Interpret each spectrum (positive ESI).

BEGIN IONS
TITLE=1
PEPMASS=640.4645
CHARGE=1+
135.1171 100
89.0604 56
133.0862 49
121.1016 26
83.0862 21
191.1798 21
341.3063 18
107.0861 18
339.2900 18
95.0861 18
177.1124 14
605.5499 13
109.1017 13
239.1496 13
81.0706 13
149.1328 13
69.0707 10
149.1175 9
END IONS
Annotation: Ion formula probably C32H66NO11+. The call may need more than this one scan. (p = 0.79). Retention 915 s. Collision energy 27.5.
Annotated peaks: 69.0707 C5H9+; 81.0706 C6H9+; 83.0862 C6H11+; 89.0604 C4H9O2+; 95.0861 C7H11+; 107.0861 C8H11+; 109.1017 C8H13+; 133.0862 C6H13O3+; 177.1124 C8H17O4+; 191.1798 C14H23+; 239.1496 C10H23O6+; 339.2900 C21H39O3+; 341.3063 C21H41O3+

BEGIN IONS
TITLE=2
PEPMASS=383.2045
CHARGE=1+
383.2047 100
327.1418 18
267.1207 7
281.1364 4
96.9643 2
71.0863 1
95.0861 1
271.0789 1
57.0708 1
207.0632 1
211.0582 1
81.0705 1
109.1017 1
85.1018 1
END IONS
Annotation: Likely Tributyl citrate, CCCCOC(=O)CC(O)(CC(=O)OCCCC)C(=O)OCCCC (C18H32O7, [M+Na]+). Likely class: Carboxylic acids and derivatives. (p = 0.89). Retention 916 s. Collision energy 27.5.
Possible structures for C18H32O7 [M+Na]+ (probability): Tributyl citrate, CCCCOC(=O)CC(O)(CC(=O)OCCCC)C(=O)OCCCC (89%); tris(2-methylpropyl) 2-hydroxypropane-1,2,3-tricarboxylate, CC(C)COC(=O)CC(O)(CC(=O)OCC(C)C)C(=O)OCC(C)C (6%); none of these (5%)
Annotated peaks: 57.0708 C4H9+; 71.0863 C5H11+; 81.0705 C6H9+; 85.1018 C6H13+; 95.0861 C7H11+; 109.1017 C8H13+; 207.0632 C9H12NaO4+ (C9H20O3 lost); 211.0582 C8H12NaO5+ (C10H20O2 lost); 267.1207 C12H20NaO5+ (C6H12O2 lost); 281.1364 C13H22NaO5+ (C5H10O2 lost); 327.1418 C14H24NaO7+ (C4H8 lost); 383.2047 C18H32NaO7+ (precursor)

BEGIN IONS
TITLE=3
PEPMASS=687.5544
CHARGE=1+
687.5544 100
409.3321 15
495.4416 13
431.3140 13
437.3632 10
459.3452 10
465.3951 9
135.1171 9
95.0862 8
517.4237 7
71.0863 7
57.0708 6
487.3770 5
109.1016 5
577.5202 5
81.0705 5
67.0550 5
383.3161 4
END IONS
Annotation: Ion formula probably C41H76NaO6+. Retention 916 s. Collision energy 27.5.
Annotated peaks: 57.0708 C4H9+; 67.0550 C5H7+; 71.0863 C5H11+; 81.0705 C6H9+; 95.0862 C7H11+; 109.1016 C8H13+; 431.3140 C25H44NaO4+; 459.3452 C27H48NaO4+; 487.3770 C29H52NaO4+; 517.4237 C31H58NaO4+ (C10H18O2 lost); 687.5544 C41H76NaO6+ (precursor)

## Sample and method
Organism or sample type: Homo sapiens
Acquired on: Thermo Q Exactive Orbitrap
Preparation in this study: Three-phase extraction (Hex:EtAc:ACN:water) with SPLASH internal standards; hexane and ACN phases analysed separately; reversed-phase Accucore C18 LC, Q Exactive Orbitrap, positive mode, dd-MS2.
This injection: extract: hexane phase (neutral lipids); material: adipose tissue; clinical group: healthy; sample source: Gluteal WAT; extraction phase: HEX
Project: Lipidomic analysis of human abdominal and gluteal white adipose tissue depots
